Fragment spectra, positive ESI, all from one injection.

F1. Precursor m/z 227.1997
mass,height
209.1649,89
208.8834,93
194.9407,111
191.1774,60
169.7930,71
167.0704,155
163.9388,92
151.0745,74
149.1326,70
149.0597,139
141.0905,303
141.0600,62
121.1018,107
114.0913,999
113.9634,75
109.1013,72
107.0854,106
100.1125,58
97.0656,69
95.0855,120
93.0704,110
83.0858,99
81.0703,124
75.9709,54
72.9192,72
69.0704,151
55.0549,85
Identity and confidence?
Ion C14H27O2+, likely [M+H]+ of C14H26O2; structure open. RT = 321 s

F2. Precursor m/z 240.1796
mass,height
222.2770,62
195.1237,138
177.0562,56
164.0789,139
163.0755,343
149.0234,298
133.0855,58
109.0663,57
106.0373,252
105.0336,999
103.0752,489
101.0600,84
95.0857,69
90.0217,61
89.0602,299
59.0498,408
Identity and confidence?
Ion formula C10H26NO5+; adduct and structure open. RT = 317 s

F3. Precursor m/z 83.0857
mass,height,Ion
63.9241,117,
56.9734,115,
55.0549,999,C4H7+
Identity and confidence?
Ion C6H11+, likely [M+H-H2O]+ of C6H12O; structure open. This scan alone may not settle the call. Confidence 0.84. RT = 316 s.
Candidates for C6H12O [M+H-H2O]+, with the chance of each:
  2-HEXEN-1-OL, CCCC=CCO (0.19)
  Cyclohexanol, OC1CCCCC1 (0.06)
  1-hexen-3-ol, C=CC(O)CCC (0.05)
  not listed (0.70)

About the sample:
The study covers: Bacteria, Fungi
MS platform: Q Exactive Plus
Setting: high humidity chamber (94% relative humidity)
Material: building material coupon swab
Study: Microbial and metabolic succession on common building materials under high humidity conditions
Tags: metabolomics, built environment
